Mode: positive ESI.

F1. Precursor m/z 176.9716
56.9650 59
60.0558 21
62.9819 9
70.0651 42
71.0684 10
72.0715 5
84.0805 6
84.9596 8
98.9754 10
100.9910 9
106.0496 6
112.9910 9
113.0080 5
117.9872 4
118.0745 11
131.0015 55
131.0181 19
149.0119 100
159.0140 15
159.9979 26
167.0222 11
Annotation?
Formula: undetermined. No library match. It comes off at 0.2 min.

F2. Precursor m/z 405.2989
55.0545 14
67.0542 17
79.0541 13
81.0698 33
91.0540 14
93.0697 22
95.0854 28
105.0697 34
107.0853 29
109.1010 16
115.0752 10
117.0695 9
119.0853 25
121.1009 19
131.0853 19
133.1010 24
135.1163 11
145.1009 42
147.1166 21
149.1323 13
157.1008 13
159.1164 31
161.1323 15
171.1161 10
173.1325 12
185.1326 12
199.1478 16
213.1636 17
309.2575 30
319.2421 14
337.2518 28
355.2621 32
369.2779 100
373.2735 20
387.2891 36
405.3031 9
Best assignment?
Likely COC(=O)CCC(C)C1CCC2C3CC(=O)C4CC(O)CCC4(C)C3CCC12C or a close isomer (C25H40O4, [M+H]+). Likely class: Steroids and steroid derivatives. Estimated probability 0.89. It comes off at 3.0 min.
Peak assignments: 405.3031 C25H41O4+ (precursor) | 387.2891 C25H39O3+ | 373.2735 C24H37O3+ | 369.2779 C25H37O2+ | 355.2621 C24H35O2+ | 337.2518 C24H33O+ | 319.2421 C24H31+ | 309.2575 C23H33+ | 213.1636 C16H21+ | 199.1478 C15H19+ | 185.1326 C14H17+ | 173.1325 C13H17+ | 171.1161 C13H15+ | 161.1323 C12H17+ | 159.1164 C12H15+ | 157.1008 C12H13+ | 149.1323 C11H17+ | 147.1166 C11H15+ | 145.1009 C11H13+ | 135.1163 C10H15+ | 133.1010 C10H13+ | 131.0853 C10H11+ | 121.1009 C9H13+ | 119.0853 C9H11+ | 117.0695 C9H9+ | 115.0752 C6H11O2+ | 109.1010 C8H13+ | 107.0853 C8H11+ | 105.0697 C8H9+ | 95.0854 C7H11+ | 93.0697 C7H9+ | 91.0540 C7H7+ | 81.0698 C6H9+ | 79.0541 C6H7+ | 67.0542 C5H7+ | 55.0545 C4H7+
Structure candidates for C25H40O4 [M+H]+, most likely first: COC(=O)CCC(C)C1CCC2C3CC(=O)C4CC(O)CCC4(C)C3CCC12C 0.18 | COC(=O)CCC(C)C1CCC2C3C(=O)CC4CC(O)CCC4(C)C3CCC12C 0.11 | COC(=O)CCC(C)C1CCC2C3CCC4CC(O)CCC4(C)C34OC4CC12C 0.06 | COC(=O)CCC(C)C1CCC2C3CCC4COC(=O)CCC4(C)C3CCC12C 0.03 | COC(=O)CCC(C)C1CCC2C3CCC4CC(=O)CCC4(C)C3CC(O)C12C 0.03 | something else 0.59

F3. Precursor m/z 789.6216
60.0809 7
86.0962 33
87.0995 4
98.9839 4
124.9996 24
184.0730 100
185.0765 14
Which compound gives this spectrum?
Small ions: 86.0962 C5H12N+, 60.0809 C3H10N+. Formula: undetermined. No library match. It comes off at 3.3 min.

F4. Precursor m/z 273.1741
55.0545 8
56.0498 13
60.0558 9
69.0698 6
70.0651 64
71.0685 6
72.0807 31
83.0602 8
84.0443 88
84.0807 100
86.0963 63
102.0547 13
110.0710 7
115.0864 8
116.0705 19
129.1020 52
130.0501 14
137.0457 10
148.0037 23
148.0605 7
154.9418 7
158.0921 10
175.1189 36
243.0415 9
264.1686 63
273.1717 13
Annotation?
Small ions: 129.1020 C6H13N2O+, 115.0864 C5H11N2O+, 110.0710 C5H8N3+, 86.0963 C5H12N+, 84.0807 C5H10N+, 84.0443 C4H6NO+, 83.0602 C4H7N2+, 72.0807 C4H10N+, 70.0651 C4H8N+, 69.0698 C5H9+, 56.0498 C3H6N+, 55.0545 C4H7+. Often a marker: 86.0963 (leucine or isoleucine immonium), 84.0807 (lysine or pipecolate immonium), 84.0443 (glutamate or glutamine fragment); isomers are possible. Formula: undetermined. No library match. It comes off at 0.4 min.

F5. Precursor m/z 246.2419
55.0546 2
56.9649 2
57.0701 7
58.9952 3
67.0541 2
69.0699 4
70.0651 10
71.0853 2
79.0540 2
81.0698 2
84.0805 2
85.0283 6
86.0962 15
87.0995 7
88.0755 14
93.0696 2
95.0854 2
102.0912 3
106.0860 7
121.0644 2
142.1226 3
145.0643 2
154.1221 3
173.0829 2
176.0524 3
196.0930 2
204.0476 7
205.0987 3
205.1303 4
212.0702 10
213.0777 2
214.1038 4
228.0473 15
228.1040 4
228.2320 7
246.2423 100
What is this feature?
Ion formula C14H32NO2+; adduct and structure open. It comes off at 2.6 min.

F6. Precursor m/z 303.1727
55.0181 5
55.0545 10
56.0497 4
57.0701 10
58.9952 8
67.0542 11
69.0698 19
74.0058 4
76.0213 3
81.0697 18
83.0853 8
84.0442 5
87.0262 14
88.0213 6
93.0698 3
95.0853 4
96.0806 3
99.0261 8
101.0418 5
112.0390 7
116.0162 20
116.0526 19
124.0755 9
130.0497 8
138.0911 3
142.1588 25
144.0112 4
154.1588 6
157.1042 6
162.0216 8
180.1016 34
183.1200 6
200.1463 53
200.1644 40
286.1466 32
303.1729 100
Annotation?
Ion formula probably C14H27N2O3S+. Estimated probability 0.85. It comes off at 2.7 min.
Peak assignments: 303.1729 C14H27N2O3S+ (precursor) | 286.1466 C14H24NO3S+ | 200.1644 C11H22NO2+ | 200.1463 C11H22NS+ | 183.1200 C11H19S+ | 180.1016 C10H14NO2+ | 162.0216 C5H8NO3S+ | 157.1042 C9H17S+ | 154.1588 C10H20N+ | 144.0112 C5H6NO2S+ | 142.1588 C9H20N+ | 138.0911 C8H12NO+ | 130.0497 C5H8NO3+ | 124.0755 C7H10NO+ | 116.0526 C5H10NS+ | 116.0162 C4H6NOS+ | 112.0390 C5H6NO2+ | 101.0418 C5H9S+ | 99.0261 C5H7S+ | 96.0806 C6H10N+ | 95.0853 C7H11+ | 93.0698 C7H9+ | 88.0213 C3H6NS+ | 87.0262 C4H7S+ | 84.0442 C4H6NO+ | 83.0853 C6H11+ | 81.0697 C6H9+ | 76.0213 C2H6NS+ | 74.0058 C2H4NS+ | 69.0698 C5H9+ | 67.0542 C5H7+ | 58.9952 C2H3S+ | 57.0701 C4H9+ | 56.0497 C3H6N+ | 55.0545 C4H7+ | 55.0181 C3H3O+

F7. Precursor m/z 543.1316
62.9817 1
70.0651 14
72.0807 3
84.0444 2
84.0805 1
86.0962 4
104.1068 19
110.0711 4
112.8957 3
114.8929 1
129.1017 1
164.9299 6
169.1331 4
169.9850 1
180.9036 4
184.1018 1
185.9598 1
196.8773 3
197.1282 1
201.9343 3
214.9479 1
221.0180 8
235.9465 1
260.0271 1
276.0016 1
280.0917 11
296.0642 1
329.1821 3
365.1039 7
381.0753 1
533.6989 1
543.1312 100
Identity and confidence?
Small ions: 169.1331 C9H17N2O+, 129.1017 C6H13N2O+, 110.0711 C5H8N3+, 104.1068 C5H14NO+, 86.0962 C5H12N+, 84.0805 C5H10N+, 84.0444 C4H6NO+, 72.0807 C4H10N+, 70.0651 C4H8N+. Often a marker: 110.0711 (histidine immonium), 104.1068 (choline), 86.0962 (leucine or isoleucine immonium); isomers are possible. Formula: undetermined. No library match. It comes off at 0.3 min.

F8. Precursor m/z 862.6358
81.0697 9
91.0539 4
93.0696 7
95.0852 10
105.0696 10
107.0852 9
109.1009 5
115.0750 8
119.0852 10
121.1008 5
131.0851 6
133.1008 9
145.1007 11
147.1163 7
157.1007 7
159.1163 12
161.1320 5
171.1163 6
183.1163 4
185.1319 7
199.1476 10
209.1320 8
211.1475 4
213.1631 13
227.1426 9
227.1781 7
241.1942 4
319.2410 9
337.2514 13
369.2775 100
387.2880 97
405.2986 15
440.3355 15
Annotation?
Ion formula probably C50H88NO10+. Another ion of the same compound would help confirm this. Estimated probability 0.68. It comes off at 2.9 min.
Peak assignments: 440.3355 C25H46NO5+ | 405.2986 C25H41O4+ | 387.2880 C25H39O3+ | 369.2775 C25H37O2+ | 337.2514 C24H33O+ | 319.2410 C24H31+ | 241.1942 C18H25+ | 227.1781 C17H23+ | 227.1426 C16H19O+ | 213.1631 C16H21+ | 211.1475 C16H19+ | 209.1320 C16H17+ | 199.1476 C15H19+ | 185.1319 C14H17+ | 183.1163 C14H15+ | 171.1163 C13H15+ | 161.1320 C12H17+ | 159.1163 C12H15+ | 157.1007 C12H13+ | 147.1163 C11H15+ | 145.1007 C11H13+ | 133.1008 C10H13+ | 131.0851 C10H11+ | 121.1008 C9H13+ | 119.0852 C9H11+ | 115.0750 C6H11O2+ | 109.1009 C8H13+ | 107.0852 C8H11+ | 105.0696 C8H9+ | 95.0852 C7H11+ | 93.0696 C7H9+ | 91.0539 C7H7+ | 81.0697 C6H9+

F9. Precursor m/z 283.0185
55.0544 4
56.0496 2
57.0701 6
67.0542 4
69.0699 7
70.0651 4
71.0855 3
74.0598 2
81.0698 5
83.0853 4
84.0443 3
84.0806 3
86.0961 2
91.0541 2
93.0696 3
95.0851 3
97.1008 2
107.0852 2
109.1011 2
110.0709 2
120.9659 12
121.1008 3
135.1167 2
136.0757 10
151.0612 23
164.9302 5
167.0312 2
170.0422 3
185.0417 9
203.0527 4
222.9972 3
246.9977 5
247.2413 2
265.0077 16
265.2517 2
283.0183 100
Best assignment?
Losses from the precursor: H2O to 265.0077, 2 H2O to 246.9977, H3PO4 to 185.0417, C6H10O5 to 120.9659. Small ions: 81.0698 C6H9+, 74.0598 C3H8NO+, 71.0855 C5H11+, 70.0651 C4H8N+, 69.0699 C5H9+, 67.0542 C5H7+, 57.0701 C4H9+, 56.0496 C3H6N+, 55.0544 C4H7+. Often a marker: 70.0651 (proline immonium); isomers are possible. Formula: undetermined. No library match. It comes off at 0.4 min.

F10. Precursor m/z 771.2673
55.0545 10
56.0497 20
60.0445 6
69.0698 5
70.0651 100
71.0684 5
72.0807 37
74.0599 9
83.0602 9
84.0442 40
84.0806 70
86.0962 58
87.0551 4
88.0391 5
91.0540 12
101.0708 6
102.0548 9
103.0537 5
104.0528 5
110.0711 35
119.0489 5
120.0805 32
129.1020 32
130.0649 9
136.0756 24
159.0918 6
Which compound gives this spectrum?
Small ions: 159.0918 C10H11N2+, 136.0756 C8H10NO+, 130.0649 C9H8N+, 129.1020 C6H13N2O+, 120.0805 C8H10N+, 110.0711 C5H8N3+, 102.0548 C4H8NO2+, 101.0708 C4H9N2O+, 91.0540 C7H7+, 86.0962 C5H12N+, 84.0806 C5H10N+, 84.0442 C4H6NO+, 83.0602 C4H7N2+, 74.0599 C3H8NO+, 72.0807 C4H10N+, 70.0651 C4H8N+, 69.0698 C5H9+, 60.0445 C2H6NO+, 56.0497 C3H6N+, 55.0545 C4H7+. Often a marker: 136.0756 (tyrosine immonium), 120.0805 (phenylalanine immonium), 110.0711 (histidine immonium); isomers are possible. Formula: undetermined. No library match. It comes off at 2.5 min.

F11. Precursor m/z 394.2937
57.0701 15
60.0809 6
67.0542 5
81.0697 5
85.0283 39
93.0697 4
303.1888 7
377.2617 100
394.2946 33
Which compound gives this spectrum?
Ion formula probably C23H40NO4+. It comes off at 2.8 min.

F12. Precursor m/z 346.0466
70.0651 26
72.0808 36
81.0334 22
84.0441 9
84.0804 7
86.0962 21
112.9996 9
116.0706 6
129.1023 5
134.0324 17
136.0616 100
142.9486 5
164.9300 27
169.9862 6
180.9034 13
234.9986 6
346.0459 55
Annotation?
Small ions: 136.0616 C5H6N5+, 129.1023 C6H13N2O+, 116.0706 C5H10NO2+, 86.0962 C5H12N+, 84.0804 C5H10N+, 84.0441 C4H6NO+, 81.0334 C5H5O+, 72.0808 C4H10N+, 70.0651 C4H8N+. Often a marker: 136.0616 (protonated adenine), 86.0962 (leucine or isoleucine immonium), 70.0651 (proline immonium); isomers are possible. Formula: undetermined. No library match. It comes off at 0.4 min.

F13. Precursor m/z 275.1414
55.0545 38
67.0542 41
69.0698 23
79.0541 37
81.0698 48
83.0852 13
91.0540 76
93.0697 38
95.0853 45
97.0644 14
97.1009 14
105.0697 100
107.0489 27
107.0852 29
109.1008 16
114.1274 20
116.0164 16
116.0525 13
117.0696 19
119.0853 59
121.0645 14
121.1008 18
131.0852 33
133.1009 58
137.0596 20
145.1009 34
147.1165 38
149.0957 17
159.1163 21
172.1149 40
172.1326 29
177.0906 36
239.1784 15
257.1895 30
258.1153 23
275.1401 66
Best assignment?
Ion C12H23N2O3S+, likely [M+H]+ of C12H22N2O3S; structure open. Likely class: Carboxylic acids and derivatives. A better scan would help confirm this. Estimated probability 0.86. It comes off at 2.6 min.
Peak assignments: 275.1401 C12H23N2O3S+ (precursor) | 258.1153 C12H20NO3S+ | 177.0906 C11H13O2+ | 172.1326 C9H18NO2+ | 172.1149 C9H18NS+ | 149.0957 C10H13O+ | 147.1165 C11H15+ | 145.1009 C11H13+ | 137.0596 C8H9O2+ | 133.1009 C10H13+ | 131.0852 C10H11+ | 121.1008 C9H13+ | 121.0645 C8H9O+ | 119.0853 C9H11+ | 117.0696 C9H9+ | 116.0525 C5H10NS+ | 116.0164 C4H6NOS+ | 114.1274 C7H16N+ | 109.1008 C8H13+ | 107.0852 C8H11+ | 107.0489 C7H7O+ | 105.0697 C8H9+ | 97.1009 C7H13+ | 97.0644 C6H9O+ | 95.0853 C7H11+ | 93.0697 C7H9+ | 91.0540 C7H7+ | 83.0852 C6H11+ | 81.0698 C6H9+ | 79.0541 C6H7+ | 69.0698 C5H9+ | 67.0542 C5H7+ | 55.0545 C4H7+
Structure candidates for C12H22N2O3S [M+H]+, most likely first: CCCCCCC1NC(C(=O)NCC(=O)O)CS1 (in silico) 0.15 | something else 0.85

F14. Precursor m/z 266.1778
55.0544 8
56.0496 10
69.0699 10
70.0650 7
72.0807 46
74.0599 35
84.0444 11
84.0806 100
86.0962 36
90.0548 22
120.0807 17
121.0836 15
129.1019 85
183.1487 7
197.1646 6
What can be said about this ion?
Small ions: 90.0548 C3H8NO2+, 86.0962 C5H12N+, 74.0599 C3H8NO+, 72.0807 C4H10N+, 56.0496 C3H6N+, 55.0544 C4H7+. Often a marker: 86.0962 (leucine or isoleucine immonium); isomers are possible. Formula: undetermined. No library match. It comes off at 2.0 min.

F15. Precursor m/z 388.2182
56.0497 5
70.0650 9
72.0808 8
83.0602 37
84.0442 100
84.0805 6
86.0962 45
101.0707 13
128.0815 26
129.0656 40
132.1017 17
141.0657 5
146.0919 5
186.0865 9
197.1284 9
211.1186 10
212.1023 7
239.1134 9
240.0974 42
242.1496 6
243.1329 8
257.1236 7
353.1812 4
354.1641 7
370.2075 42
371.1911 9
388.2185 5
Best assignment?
Tentatively Gln-Gln-Ile, CCC(C)C(NC(=O)C(CCC(N)=O)NC(=O)C(N)CCC(N)=O)C(=O)O or a related isomer (C16H29N5O6, [M+H]+). Estimated probability 0.51. It comes off at 1.2 min.
Peak assignments: 388.2185 C16H30N5O6+ (precursor) | 371.1911 C16H27N4O6+ | 370.2075 C16H28N5O5+ | 353.1812 C16H25N4O5+ | 257.1236 C10H17N4O4+ | 243.1329 C11H19N2O4+ | 242.1496 C11H20N3O3+ | 240.0974 C10H14N3O4+ | 239.1134 C10H15N4O3+ | 212.1023 C9H14N3O3+ | 211.1186 C9H15N4O2+ | 197.1284 C10H17N2O2+ | 186.0865 C7H12N3O3+ | 146.0919 C5H12N3O2+ | 141.0657 C6H9N2O2+ | 132.1017 C6H14NO2+ | 129.0656 C5H9N2O2+ | 128.0815 C5H10N3O+ | 101.0707 C4H9N2O+ | 86.0962 C5H12N+ | 84.0805 C5H10N+ | 84.0442 C4H6NO+ | 83.0602 C4H7N2+ | 72.0808 C4H10N+ | 70.0650 C4H8N+ | 56.0497 C3H6N+
Structure candidates for C16H29N5O6 [M+H]+, most likely first: Gln-Gln-Leu, CC(C)CC(NC(=O)C(CCC(N)=O)NC(=O)C(N)CCC(N)=O)C(=O)O 0.28 | Gln-Gln-Ile, CCC(C)C(NC(=O)C(CCC(N)=O)NC(=O)C(N)CCC(N)=O)C(=O)O 0.15 | something else 0.57

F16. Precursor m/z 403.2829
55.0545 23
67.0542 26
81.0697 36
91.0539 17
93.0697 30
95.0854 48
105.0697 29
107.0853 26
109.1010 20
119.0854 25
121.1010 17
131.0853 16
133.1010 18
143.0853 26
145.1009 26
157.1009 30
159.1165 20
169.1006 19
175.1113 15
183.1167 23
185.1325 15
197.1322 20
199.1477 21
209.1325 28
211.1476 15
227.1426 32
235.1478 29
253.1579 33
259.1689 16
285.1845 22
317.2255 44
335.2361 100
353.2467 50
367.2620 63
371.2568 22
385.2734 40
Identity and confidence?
Losses from the precursor: H2O to 385.2734, CH4O to 371.2568, 2 H2O to 367.2620. Small ions: 169.1006 C13H13+, 159.1165 C12H15+, 157.1009 C12H13+, 145.1009 C11H13+, 143.0853 C11H11+, 133.1010 C10H13+, 131.0853 C10H11+, 121.1010 C9H13+, 119.0854 C9H11+, 109.1010 C8H13+, 107.0853 C8H11+, 105.0697 C8H9+, 95.0854 C7H11+, 93.0697 C7H9+, 91.0539 C7H7+, 81.0697 C6H9+, 67.0542 C5H7+, 55.0545 C4H7+. Often a marker: 91.0539 (benzyl or tropylium); isomers are possible. Formula: undetermined. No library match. It comes off at 2.8 min.

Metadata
Species: Mus musculus
Instrument: Q Exactive
Method: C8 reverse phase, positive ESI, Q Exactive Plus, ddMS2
Health: uninfected
Stomach position: right
Material: stomach tissue
Time: 89 days
Study: Mice GIMap Stomach Positive
MassIVE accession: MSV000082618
